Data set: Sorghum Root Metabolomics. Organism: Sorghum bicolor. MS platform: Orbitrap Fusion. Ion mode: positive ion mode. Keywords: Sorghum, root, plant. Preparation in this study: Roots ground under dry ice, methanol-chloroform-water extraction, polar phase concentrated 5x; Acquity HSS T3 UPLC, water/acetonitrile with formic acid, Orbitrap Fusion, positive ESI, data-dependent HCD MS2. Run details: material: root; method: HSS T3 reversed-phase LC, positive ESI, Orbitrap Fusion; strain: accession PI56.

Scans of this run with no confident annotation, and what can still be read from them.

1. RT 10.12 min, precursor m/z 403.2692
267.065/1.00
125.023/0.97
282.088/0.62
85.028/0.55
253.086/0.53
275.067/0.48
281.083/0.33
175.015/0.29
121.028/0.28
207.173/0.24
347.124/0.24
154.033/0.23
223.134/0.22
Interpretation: Small ions: 125.023 C6H5O3+, 85.028 C4H5O2+.

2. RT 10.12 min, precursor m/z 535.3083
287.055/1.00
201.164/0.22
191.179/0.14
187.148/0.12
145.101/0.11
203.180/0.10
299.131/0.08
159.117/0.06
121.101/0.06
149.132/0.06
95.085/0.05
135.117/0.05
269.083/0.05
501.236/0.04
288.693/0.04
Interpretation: Small ions: 159.117 C12H15+, 145.101 C11H13+, 121.101 C9H13+.

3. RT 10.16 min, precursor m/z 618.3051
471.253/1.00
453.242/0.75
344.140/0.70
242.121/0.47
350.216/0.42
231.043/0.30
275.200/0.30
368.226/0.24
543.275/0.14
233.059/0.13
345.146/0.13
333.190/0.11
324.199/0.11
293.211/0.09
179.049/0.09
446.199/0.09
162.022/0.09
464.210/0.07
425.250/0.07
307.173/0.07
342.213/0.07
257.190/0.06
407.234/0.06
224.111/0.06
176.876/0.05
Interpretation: Ion C28H48N3O10S+, likely [M+H]+ of C28H47N3O10S; structure open. This scan alone may not settle the call.
Candidates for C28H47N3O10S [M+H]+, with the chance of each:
CCCCCC(=O)C=CC(SCC(NC(=O)CCC(N)C(=O)O)C(=O)NCC(=O)O)C(O)CCCCCCCC(=O)O (in silico) (0.10)
something else (0.90)

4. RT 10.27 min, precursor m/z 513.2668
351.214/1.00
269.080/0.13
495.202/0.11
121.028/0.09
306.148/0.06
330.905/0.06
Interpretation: Mass differences fit C6H10O5 to 351.214. Formula candidates: C24H42NaO10+, score 0.26; C30H41O5S+, score 0.19.

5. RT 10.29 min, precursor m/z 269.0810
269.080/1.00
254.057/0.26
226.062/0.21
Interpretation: Ion C16H13O4+, likely [M+H]+ of C16H12O4; structure open.
Candidates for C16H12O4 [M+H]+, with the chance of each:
4'-Hydroxy-3'-Methoxyflavone, COc1cc(-c2cc(=O)c3ccccc3o2)ccc1O (0.07)
Trigraecum, COc1cc2c(=O)cc(-c3ccccc3)oc2cc1O (0.05)
something else (0.88)

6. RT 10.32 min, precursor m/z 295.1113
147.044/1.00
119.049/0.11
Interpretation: Fragments: 147.044 C9H7O2+, 119.049 C8H7O+. Ion C14H19N2O3S+, likely [M+H]+ of C14H18N2O3S; structure open.
Candidates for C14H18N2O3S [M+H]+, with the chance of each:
O=C(C=Cc1ccc(O)cc1)NCCC(=O)NCCS (in silico) (0.17)
something else (0.83)

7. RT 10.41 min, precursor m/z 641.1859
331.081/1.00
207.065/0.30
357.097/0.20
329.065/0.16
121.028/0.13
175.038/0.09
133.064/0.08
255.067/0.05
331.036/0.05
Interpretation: Assigned ions: 357.097 C19H17O7+, 331.081 C17H15O7+, 207.065 C11H11O4+. Tentative composition C32H33O14+.

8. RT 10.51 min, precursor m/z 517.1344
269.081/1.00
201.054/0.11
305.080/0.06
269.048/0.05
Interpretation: Assigned ions: 305.080 C19H13O4+, 269.081 C16H13O4+, 201.054 C12H9O3+. [M+H]+ of C25H24O12; probably 6'-Malonyl Ononin, COc1ccc(-c2coc3cc(OC4OC(COC(=O)CC(=O)O)C(O)C(O)C4O)ccc3c2=O)cc1 or a near isomer.
Candidates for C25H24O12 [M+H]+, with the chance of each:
6'-Malonyl Ononin, COc1ccc(-c2coc3cc(OC4OC(COC(=O)CC(=O)O)C(O)C(O)C4O)ccc3c2=O)cc1 (0.34)
Cc1ccc(-c2coc3cc(OC4OC(COC(=O)CC(=O)O)C(O)C(O)C4O)cc(O)c3c2=O)cc1 (0.03)
something else (0.63)

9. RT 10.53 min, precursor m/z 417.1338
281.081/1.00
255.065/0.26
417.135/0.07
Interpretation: Formula candidates: C25H21O6+, score 0.71. Assuming C25H21O6+: fragment formulas: 281.081 C17H13O4+, 255.065 C15H11O4+.

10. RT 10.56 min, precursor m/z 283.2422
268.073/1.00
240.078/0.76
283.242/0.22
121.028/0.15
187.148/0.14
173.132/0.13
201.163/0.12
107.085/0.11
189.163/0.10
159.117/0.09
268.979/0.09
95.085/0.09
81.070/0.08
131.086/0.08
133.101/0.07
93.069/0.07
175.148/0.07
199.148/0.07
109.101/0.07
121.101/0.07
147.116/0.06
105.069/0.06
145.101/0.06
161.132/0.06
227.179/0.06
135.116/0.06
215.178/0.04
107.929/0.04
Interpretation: Tentative composition C21H31+. This scan alone may not settle the call.

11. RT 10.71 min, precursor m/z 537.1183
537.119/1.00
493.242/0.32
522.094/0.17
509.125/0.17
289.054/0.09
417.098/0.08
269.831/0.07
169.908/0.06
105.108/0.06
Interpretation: Tentative composition C31H21O9+. This scan alone may not settle the call.

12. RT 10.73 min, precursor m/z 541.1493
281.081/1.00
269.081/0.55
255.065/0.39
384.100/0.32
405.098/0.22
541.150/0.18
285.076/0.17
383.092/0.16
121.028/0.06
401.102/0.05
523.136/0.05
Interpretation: Tentative composition C31H25O9+. This scan alone may not settle the call.

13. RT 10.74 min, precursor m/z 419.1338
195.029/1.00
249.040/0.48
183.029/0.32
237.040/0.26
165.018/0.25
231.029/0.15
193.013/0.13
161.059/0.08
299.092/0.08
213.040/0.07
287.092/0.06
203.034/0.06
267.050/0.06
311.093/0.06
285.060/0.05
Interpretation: Fragment formulas: 195.029 C9H7O5+, 183.029 C8H7O5+. Ion C21H23O9+, likely [M+H]+ of C21H22O9; structure open.

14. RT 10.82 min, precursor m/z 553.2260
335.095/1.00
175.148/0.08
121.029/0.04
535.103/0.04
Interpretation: Tentative composition C25H38NaO12+. Another ion of the same compound would help confirm this.

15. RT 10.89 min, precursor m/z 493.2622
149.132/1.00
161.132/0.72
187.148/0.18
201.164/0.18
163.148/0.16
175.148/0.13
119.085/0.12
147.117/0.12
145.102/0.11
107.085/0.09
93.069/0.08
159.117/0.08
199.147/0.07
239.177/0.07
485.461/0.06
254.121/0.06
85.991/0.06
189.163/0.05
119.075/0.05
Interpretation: Small ions: 163.148 C12H19+, 161.132 C12H17+, 149.132 C11H17+.
